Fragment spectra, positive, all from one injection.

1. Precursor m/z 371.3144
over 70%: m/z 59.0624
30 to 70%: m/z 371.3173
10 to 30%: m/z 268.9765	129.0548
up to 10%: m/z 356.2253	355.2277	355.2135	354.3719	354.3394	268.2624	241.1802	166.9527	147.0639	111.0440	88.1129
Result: Ion formula probably C22H43O4+. This spectrum alone may not be enough to confirm it. Retention time: 141 s.

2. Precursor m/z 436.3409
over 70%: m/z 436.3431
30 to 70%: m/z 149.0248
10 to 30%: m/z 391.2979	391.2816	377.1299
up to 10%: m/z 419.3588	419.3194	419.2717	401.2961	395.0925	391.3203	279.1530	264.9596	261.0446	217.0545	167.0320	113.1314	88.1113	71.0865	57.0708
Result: Ion C26H46NO4+, likely [M+NH4]+ of C26H42O4; structure open. A better scan would help confirm this. Retention time: 207 s.
Fragment ions: 436.3431 precursor; 419.3194 C26H43O4+ (loss of NH3); 391.2816 C24H39O4+ (loss of C2H7N); 167.0320 C8H7O4+; 149.0248 C8H5O3+; 113.1314 C8H17+; 71.0865 C5H11+

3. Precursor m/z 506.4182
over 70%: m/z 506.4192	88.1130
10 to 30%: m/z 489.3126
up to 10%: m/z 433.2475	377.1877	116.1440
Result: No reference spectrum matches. Ranked ion formulas (unconfirmed): C31H56NO4+ (score 0.28, explains 48%). Low-mass fragments fit 116.1440 C7H18N+, 88.1130 C5H14N+. Retention time: 281 s.

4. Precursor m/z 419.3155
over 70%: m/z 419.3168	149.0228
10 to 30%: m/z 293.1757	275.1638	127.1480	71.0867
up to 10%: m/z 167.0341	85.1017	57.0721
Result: Likely Diisononyl phthalate, CC(C)CCCCCCOC(=O)c1ccccc1C(=O)OCCCCCCC(C)C or a close isomer (C26H42O4, [M+H]+). Retention time: 283 s.
Fragment ions: 419.3168 precursor; 293.1757 C17H25O4+; 275.1638 C17H23O3+; 167.0341 C8H7O4+; 149.0228 C8H5O3+; 127.1480 C9H19+; 85.1017 C6H13+; 71.0867 C5H11+
Possible structures for C26H42O4 [M+H]+ (probability): Diisononyl phthalate, CC(C)CCCCCCOC(=O)c1ccccc1C(=O)OCCCCCCC(C)C 76%; Bis(3,5,5-trimethylhexyl) phthalate, CC(CCOC(=O)c1ccccc1C(=O)OCCC(C)CC(C)(C)C)CC(C)(C)C 8%; something else 16%

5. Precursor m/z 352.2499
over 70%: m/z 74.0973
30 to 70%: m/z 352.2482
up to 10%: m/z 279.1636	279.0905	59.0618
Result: The ion is C20H34NO4+. A better scan would help confirm this. Retention time: 469 s.
Fragment ions: 352.2482 precursor; 74.0973 C4H12N+

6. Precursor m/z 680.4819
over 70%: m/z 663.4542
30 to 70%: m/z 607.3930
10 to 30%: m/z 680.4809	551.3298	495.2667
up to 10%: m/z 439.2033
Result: [M+NH4]+ of C42H63O4P; best candidate, uncertain: Tris(2,4-di-tert-butylphenyl)phosphate, CC(C)(C)c1ccc(OP(=O)(Oc2ccc(C(C)(C)C)cc2C(C)(C)C)Oc2ccc(C(C)(C)C)cc2C(C)(C)C)c(C(C)(C)C)c1. Retention time: 470 s.
Fragment ions: 680.4809 precursor; 663.4542 C42H64O4P+ (loss of NH3); 607.3930 C38H56O4P+ (loss of C4H11N); 551.3298 C34H48O4P+; 495.2667 C30H40O4P+
Possible structures for C42H63O4P [M+NH4]+ (probability): Tris(2,4-di-tert-butylphenyl)phosphate, CC(C)(C)c1ccc(OP(=O)(Oc2ccc(C(C)(C)C)cc2C(C)(C)C)Oc2ccc(C(C)(C)C)cc2C(C)(C)C)c(C(C)(C)C)c1 58%; something else 42%

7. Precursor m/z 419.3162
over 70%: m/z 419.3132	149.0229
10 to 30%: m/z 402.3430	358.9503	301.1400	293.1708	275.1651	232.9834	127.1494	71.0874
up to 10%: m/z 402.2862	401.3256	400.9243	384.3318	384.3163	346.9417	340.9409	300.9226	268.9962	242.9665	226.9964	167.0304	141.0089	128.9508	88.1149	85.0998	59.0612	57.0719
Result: [M+H]+ of C26H42O4; a weak lead is Diisononyl phthalate, CC(C)CCCCCCOC(=O)c1ccccc1C(=O)OCCCCCCC(C)C or something close to it. A better scan would help confirm this. Retention time: 685 s.
Fragment ions: 419.3132 precursor; 275.1651 C17H23O3+; 149.0229 C8H5O3+; 127.1494 C9H19+; 85.0998 C6H13+
Possible structures for C26H42O4 [M+H]+ (probability): Diisononyl phthalate, CC(C)CCCCCCOC(=O)c1ccccc1C(=O)OCCCCCCC(C)C 70%; Bis(3,5,5-trimethylhexyl) phthalate, CC(CCOC(=O)c1ccccc1C(=O)OCCC(C)CC(C)(C)C)CC(C)(C)C 7%; something else 23%

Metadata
Source: Homo sapiens
Neuropathy: absent
Clinical group: diabetic
Material: plasma
Method: reversed-phase LC-MS positive mode QTOF
Project: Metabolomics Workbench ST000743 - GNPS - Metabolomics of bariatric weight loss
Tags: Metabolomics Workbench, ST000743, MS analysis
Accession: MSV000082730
